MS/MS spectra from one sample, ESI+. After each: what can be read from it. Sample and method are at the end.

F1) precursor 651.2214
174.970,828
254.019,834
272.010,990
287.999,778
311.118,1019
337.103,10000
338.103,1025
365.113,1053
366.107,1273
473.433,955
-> Tentatively Diethylene glycol dibenzoate, O=C(OCCOCCOC(=O)c1ccccc1)c1ccccc1 (C18H18O5, [2M+Na]+). This ion alone may not settle the call. Estimated probability 0.65. tR 1.0 min.
Fragment ions: 365.113 = C23H18NaO3+; 366.107 = C19H19NaO6+•

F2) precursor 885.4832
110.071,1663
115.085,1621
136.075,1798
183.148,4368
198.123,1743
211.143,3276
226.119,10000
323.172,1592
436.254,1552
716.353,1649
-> By mass alone: 110.071 C5H8N3+. Commonly read as 110.071 (histidine immonium), though other structures fit. No confident formula. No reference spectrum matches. tR 5.0 min.

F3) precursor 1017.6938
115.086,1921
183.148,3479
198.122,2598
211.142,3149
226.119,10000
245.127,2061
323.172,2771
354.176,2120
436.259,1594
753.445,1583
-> By mass alone: 115.086 C5H11N2O+. No confident formula. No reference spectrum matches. tR 5.1 min.

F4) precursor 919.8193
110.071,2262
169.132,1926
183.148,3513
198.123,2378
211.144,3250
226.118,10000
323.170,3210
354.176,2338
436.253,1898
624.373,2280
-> By mass alone: 110.071 C5H8N3+. Commonly read as 110.071 (histidine immonium), though other structures fit. No confident formula. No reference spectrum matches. tR 5.2 min.

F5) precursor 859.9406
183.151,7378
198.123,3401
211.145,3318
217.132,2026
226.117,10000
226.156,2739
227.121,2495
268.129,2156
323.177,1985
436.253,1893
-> No confident formula. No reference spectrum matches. tR 5.2 min.

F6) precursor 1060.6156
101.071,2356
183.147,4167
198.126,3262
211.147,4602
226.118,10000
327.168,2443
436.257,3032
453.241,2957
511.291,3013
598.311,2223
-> By mass alone: 101.071 C4H9N2O+. No confident formula. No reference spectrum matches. tR 5.2 min.

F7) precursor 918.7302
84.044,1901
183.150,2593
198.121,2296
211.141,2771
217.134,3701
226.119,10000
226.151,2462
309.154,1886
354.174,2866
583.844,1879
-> By mass alone: 84.044 C4H6NO+. Commonly read as 84.044 (glutamate or glutamine fragment), though other structures fit. No confident formula. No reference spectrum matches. tR 5.5 min.

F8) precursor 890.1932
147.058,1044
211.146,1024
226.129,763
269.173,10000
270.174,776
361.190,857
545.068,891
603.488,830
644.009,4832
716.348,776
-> No confident formula. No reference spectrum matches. tR 5.7 min.

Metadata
Organism or sample type: Homo sapiens
Instrument: maXis
This injection: clinical group: healthy; material: breast milk; extract: methanol-water (4:1); method: positive ESI, C18 RP-UPLC, maXis Impact, 5 uL injection
Tags: breast milk, GNPS, SEED CMI
